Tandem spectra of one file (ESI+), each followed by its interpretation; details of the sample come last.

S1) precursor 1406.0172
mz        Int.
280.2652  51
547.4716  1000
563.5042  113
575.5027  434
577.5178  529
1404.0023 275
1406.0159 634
Ion formula probably C74H148N2NaO16P2+. This ion alone may not settle the call. Some main peaks are unassigned, so the spectrum may be mixed. Retention time: 1433 s.

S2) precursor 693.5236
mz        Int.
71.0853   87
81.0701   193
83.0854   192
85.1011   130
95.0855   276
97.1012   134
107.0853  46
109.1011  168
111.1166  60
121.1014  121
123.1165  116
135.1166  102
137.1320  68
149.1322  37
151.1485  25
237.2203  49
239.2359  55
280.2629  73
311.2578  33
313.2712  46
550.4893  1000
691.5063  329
Fragments with one fitting formula: 137.1320 C10H17+, 123.1165 C9H15+, 121.1014 C9H13+, 111.1166 C8H15+, 109.1011 C8H13+, 97.1012 C7H13+, 95.0855 C7H11+, 85.1011 C6H13+, 83.0854 C6H11+, 81.0701 C6H9+, 71.0853 C5H11+. Retention time: 1432 s.

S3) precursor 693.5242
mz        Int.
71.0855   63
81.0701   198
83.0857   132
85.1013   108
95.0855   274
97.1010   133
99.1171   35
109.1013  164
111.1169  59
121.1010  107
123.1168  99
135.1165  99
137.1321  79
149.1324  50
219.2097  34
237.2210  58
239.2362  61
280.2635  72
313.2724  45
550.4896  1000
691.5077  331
Fragments with one fitting formula: 137.1321 C10H17+, 123.1168 C9H15+, 121.1010 C9H13+, 111.1169 C8H15+, 109.1013 C8H13+, 97.1010 C7H13+, 95.0855 C7H11+, 85.1013 C6H13+, 83.0857 C6H11+, 81.0701 C6H9+, 71.0855 C5H11+. Retention time: 1434 s.

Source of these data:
Organism: Pseudoalteromonas
Mass spectrometer: impact II
Run details: extract: Lyophilized; medium: broth; strain: McH1-7
Dataset: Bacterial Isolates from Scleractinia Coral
